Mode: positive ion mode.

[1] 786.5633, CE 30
119.0486 [5] = C8H7O+
124.9991 [5] = C2H6O4P+
184.0732 [100] = C5H15NO4P+
270.7821 [5]
331.7957 [5]
730.7333 [5]
Result: Likely formula C43H80NO9P ([M+H]+, ion C43H81NO9P+). Estimated probability 0.75. RT 395 s.

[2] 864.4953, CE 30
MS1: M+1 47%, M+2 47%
103.9932 [18]
130.0171 [17]
162.9560 [44] = C2H5KO4P+
184.0737 [100]
797.7556 [16]
806.4205 [37]
Result: Tentative composition C48H76KNO8P+. This ion alone may not settle the call. Estimated probability 0.51. RT 391 s.

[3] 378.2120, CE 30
57.9206 [93]
97.0648 [100] = C6H9O+
121.1004 [98] = C9H13+
307.6870 [91]
Result: The ion is C17H32NO8+. This scan alone may not settle the call. Estimated probability 0.93. RT 392 s.
Possible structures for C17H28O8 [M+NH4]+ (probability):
  20% C(OCC(COCC1CO1)(COCC1CO1)COCC1CO1)C1CO1
  80% something else

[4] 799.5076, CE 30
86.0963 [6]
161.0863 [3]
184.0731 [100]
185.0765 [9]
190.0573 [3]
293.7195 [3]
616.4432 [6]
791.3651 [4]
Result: The ion is C44H74NNaO8P+. What was isolated is the M+1 isotope of that ion. Estimated probability 0.95. RT 393 s.

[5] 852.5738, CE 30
153.9109 [5]
184.0730 [100] = C5H15NO4P+
237.1814 [5]
438.9369 [5]
Result: Tentative composition C47H83NO10P+. Likely class: Glycerophospholipids. Estimated probability 0.88. RT 394 s.

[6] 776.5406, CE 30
86.0963 [4]
184.0732 [100] = C5H15NO4P+
Result: Tentatively the lipid PS 35:1 (C41H78NO10P, [M+H]+). Estimated probability 0.68. The spectrum may be mixed. RT 395 s.

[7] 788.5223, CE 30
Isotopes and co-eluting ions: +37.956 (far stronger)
146.9815 [13]
184.0733 [100] = C5H15NO4P+
314.1759 [6]
329.3137 [5]
395.2215 [5] = C25H31O4+
665.4582 [27]
Result: Tentative composition C45H75NO8P+. Likely class: Glycerophospholipids. This scan alone may not settle the call. Estimated probability 0.87. RT 394 s.

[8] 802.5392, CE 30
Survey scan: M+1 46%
86.0962 [3]
184.0731 [100] = C5H15NO4P+
185.0767 [11]
186.0785 [4]
Result: Likely formula C46H76NO8P ([M+H]+, ion C46H77NO8P+). This scan alone may not settle the call. Estimated probability 0.92. RT 395 s.

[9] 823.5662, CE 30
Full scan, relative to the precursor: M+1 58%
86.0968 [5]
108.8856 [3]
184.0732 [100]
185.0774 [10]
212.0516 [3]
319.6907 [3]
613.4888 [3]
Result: Tentatively the lipid PC 38:6;O (C46H80NO9P, [M+H]+). What was isolated is the M+1 isotope of that ion. Estimated probability 0.67. RT 392 s.

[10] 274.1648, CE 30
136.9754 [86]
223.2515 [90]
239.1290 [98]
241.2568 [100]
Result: The ion is C13H24NO5+. This scan alone may not settle the call. Some main peaks are unassigned, so the spectrum may be mixed. RT 394 s.

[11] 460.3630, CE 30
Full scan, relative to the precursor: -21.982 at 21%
54.0788 [12]
159.0651 [100] = C7H11O4+
192.1900 [11]
238.0405 [11]
383.3135 [53]
Result: Tentative composition C25H50NO6+. RT 395 s.

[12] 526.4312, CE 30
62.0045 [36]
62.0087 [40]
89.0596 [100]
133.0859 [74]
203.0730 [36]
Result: Likely formula C27H56O8 ([M+NH4]+, ion C27H60NO8+). This scan alone may not settle the call. Estimated probability 0.83. RT 393 s.
Possible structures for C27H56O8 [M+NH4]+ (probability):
  21% CCCCCCCCCCCCCOCCOCCOCCOCCOCCOCCOCCO
  5% CCCCCCCCCCCC(C)OCCOCCOCCOCCOCCOCCOCCO (in silico)
  74% something else

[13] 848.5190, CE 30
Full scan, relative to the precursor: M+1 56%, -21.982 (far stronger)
146.9816 [44] = C2H5NaO4P+
184.0733 [5]
359.2584 [3]
487.2222 [4]
643.4721 [5] = C43H63O4+
665.4537 [100]
666.4560 [8]
789.4444 [16] = C45H67NaO8P+ loss of C3H9N
848.5186 [7] = precursor
Result: Probably PC 40:10, C48H76NO8P, as [M+Na]+. Estimated probability 0.75. RT 395 s.

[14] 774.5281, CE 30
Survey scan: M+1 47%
85.9811 [13]
89.0459 [13]
141.9751 [12]
184.0740 [100] = C5H15NO4P+
240.7839 [14]
282.9422 [12]
293.2126 [42] = C21H27N+•
633.5113 [50]
645.4858 [24] = C36H70O7P+
Result: Tentative composition C41H77NO10P+. This scan alone may not settle the call. Estimated probability 0.70. RT 391 s.

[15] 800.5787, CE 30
86.0964 [5] = C5H12N+
184.0731 [100] = C5H15NO4P+
185.0776 [2]
453.5518 [2]
Result: Tentative composition C44H83NO9P+. Estimated probability 0.88. The spectrum may be mixed. RT 391 s.

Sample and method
Sample origin: Caenorhabditis elegans
MS platform: Thermo Orbitrap ID-X Tribrid
Genotype: wild type
Time: day 1 adult
Medium: NGM plates with OP50, 51 mM NaCl
Method: positive mode lipidomics, C18
Material: whole worms (day 1 adults)
This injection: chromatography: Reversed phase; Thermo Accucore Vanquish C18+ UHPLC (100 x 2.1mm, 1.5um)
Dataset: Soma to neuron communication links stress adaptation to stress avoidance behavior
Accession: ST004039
